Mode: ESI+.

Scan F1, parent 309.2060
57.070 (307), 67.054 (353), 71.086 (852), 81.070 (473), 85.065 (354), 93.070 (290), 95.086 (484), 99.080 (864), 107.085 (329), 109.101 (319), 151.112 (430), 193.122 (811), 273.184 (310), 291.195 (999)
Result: Tentatively the lipid FA 18:4;O2 (C18H28O4, [M+H]+). Estimated probability 0.67. It comes off at 4.9 min.
Peak formulas, by exact mass: 57.070: C4H9+; 67.054: C5H7+; 71.086: C5H11+; 81.070: C6H9+; 85.065: C5H9O+; 93.070: C7H9+; 95.086: C7H11+; 99.080: C6H11O+; 107.085: C8H11+; 109.101: C8H13+; 151.112: C10H15O+; 193.122: C12H17O2+; 273.184: C18H25O2+; 291.195: C18H27O3+

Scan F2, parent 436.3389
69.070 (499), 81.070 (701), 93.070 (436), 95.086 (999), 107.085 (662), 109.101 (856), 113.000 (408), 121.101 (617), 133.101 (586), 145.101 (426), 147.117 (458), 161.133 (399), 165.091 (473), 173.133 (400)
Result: Ion C26H46NO4+, likely [M+NH4]+ of C26H42O4; structure open. This scan alone may not settle the call. Estimated probability 0.78. It comes off at 5.0 min.
Peak formulas, by exact mass: 69.070: C5H9+; 81.070: C6H9+; 93.070: C7H9+; 95.086: C7H11+; 107.085: C8H11+; 109.101: C8H13+; 133.101: C10H13+; 145.101: C11H13+; 147.117: C11H15+; 161.133: C12H17+; 165.091: C10H13O2+; 173.133: C13H17+
Candidates for C26H42O4 [M+NH4]+, with the chance of each: 0.29 Maxacalcitol, C=C1C(=CC=C2CCCC3(C)C2CCC3C(C)OCCC(C)(C)O)CC(O)CC1O; 0.71 none of these

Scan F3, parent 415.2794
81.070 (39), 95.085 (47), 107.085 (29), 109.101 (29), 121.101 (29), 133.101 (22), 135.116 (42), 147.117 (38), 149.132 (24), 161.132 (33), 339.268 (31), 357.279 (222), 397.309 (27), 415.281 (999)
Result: [M+Na]+ of C24H40O4; probably ChenoDeoxyCholic acid, CC(CCC(=O)O)C1CCC2C3C(O)CC4CC(O)CCC4(C)C3CCC12C or a near isomer. Likely class: Steroids and steroid derivatives. Estimated probability 0.85. It comes off at 4.9 min.
Peak formulas, by exact mass: 81.070: C6H9+; 95.085: C7H11+; 107.085: C8H11+; 109.101: C8H13+; 133.101: C10H13+; 135.116: C10H15+; 147.117: C11H15+; 149.132: C11H17+; 161.132: C12H17+; 339.268: C24H35O+; 357.279: C24H37O2+; 415.281: C24H40NaO4+ precursor
Candidates for C24H40O4 [M+Na]+, with the chance of each: 0.30 Deoxycholic acid, CC(CCC(=O)O)C1CCC2C3CCC4CC(O)CCC4(C)C3CC(O)C12C; 0.07 CC(CCC(=O)O)C1CCC2C3CCC4CC(O)CCC4(C)C3C(O)CC12C; 0.07 ChenoDeoxyCholic acid, CC(CCC(=O)O)C1CCC2C3C(O)CC4CC(O)CCC4(C)C3CCC12C; 0.56 none of these

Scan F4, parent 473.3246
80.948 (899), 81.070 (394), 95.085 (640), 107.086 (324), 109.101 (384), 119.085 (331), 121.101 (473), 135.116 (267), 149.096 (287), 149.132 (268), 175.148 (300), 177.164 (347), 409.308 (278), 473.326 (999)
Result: Ion formula probably C29H45O5+. Estimated probability 0.57. It comes off at 5.0 min.
Peak formulas, by exact mass: 81.070: C6H9+; 95.085: C7H11+; 107.086: C8H11+; 109.101: C8H13+; 119.085: C9H11+; 135.116: C10H15+; 149.096: C10H13O+; 149.132: C11H17+; 175.148: C13H19+; 177.164: C13H21+; 409.308: C28H41O2+; 473.326: C29H45O5+ precursor

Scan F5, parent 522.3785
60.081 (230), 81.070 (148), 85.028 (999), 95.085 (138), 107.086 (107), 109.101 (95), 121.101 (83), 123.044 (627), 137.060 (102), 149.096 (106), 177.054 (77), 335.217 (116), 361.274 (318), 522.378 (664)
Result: Ion C30H52NO6+, likely [M+H]+ of C30H51NO6; structure open. Estimated probability 0.80. It comes off at 4.9 min.
Peak formulas, by exact mass: 60.081: C3H10N+; 81.070: C6H9+; 85.028: C4H5O2+; 95.085: C7H11+; 107.086: C8H11+; 109.101: C8H13+; 123.044: C7H7O2+; 137.060: C8H9O2+; 149.096: C10H13O+; 177.054: C10H9O3+; 361.274: C23H37O3+; 522.378: C30H52NO6+ precursor
Candidates for C30H51NO6 [M+H]+, with the chance of each: 0.13 C[N+](C)(C)CC(CC(=O)[O-])OC(=O)CCCCCCCCCCCCCCCCc1cc(O)cc(O)c1 (in silico); 0.04 CC(CCCCCCCCCCCCCCc1cc(O)cc(O)c1)C(=O)OC(CC(=O)[O-])C[N+](C)(C)C (in silico); 0.83 none of these

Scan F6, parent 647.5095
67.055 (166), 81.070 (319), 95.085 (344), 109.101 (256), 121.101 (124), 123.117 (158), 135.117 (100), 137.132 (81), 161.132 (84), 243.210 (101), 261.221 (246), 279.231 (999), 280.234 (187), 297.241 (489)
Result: Ion formula probably C36H71O9+. This ion alone may not settle the call. Estimated probability 0.86. It comes off at 4.9 min.
Peak formulas, by exact mass: 67.055: C5H7+; 81.070: C6H9+; 95.085: C7H11+; 109.101: C8H13+; 123.117: C9H15+; 135.117: C10H15+; 137.132: C10H17+; 161.132: C12H17+; 243.210: C18H27+; 261.221: C18H29O+; 279.231: C18H31O2+; 297.241: C18H33O3+

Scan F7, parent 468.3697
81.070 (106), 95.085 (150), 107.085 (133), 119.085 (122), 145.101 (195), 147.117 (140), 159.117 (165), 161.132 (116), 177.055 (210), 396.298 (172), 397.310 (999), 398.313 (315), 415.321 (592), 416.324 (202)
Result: [M+NH4]+ of C27H46O5; best candidate, uncertain: trihydroxycholestanoic acid, CC(CCCC(C)C1CCC2C3C(O)CC4CC(O)CCC4(C)C3CC(O)C12C)C(=O)O. This scan alone may not settle the call. Estimated probability 0.66. It comes off at 5.0 min.
Peak formulas, by exact mass: 81.070: C6H9+; 95.085: C7H11+; 107.085: C8H11+; 119.085: C9H11+; 145.101: C11H13+; 147.117: C11H15+; 159.117: C12H15+; 161.132: C12H17+; 177.055: C10H9O3+; 397.310: C27H41O2+; 415.321: C27H43O3+
Candidates for C27H46O5 [M+NH4]+, with the chance of each: 0.66 trihydroxycholestanoic acid, CC(CCCC(C)C1CCC2C3C(O)CC4CC(O)CCC4(C)C3CC(O)C12C)C(=O)O; 0.03 CC(CCCC(C)C1CC(O)C2C3C(O)CC4CC(O)CCC4(C)C3CCC12C)C(=O)O; 0.31 none of these

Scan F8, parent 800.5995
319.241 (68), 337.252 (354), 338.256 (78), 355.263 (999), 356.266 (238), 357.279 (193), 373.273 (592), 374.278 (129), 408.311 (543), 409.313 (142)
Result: Ion formula probably C48H82NO8+. This ion alone may not settle the call. Estimated probability 0.71. It comes off at 5.0 min.
Peak formulas, by exact mass: 319.241: C24H31+; 337.252: C24H33O+; 355.263: C24H35O2+; 357.279: C24H37O2+; 373.273: C24H37O3+; 408.311: C24H42NO4+

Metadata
Organism or sample type: Mus musculus
Mass spectrometer: Q Exactive
Material: feces
Method: C18 UHPLC, Q Exactive, positive mode
Strain: C57BL/6N
Title: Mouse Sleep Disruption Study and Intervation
Keywords: Sleep Disruption
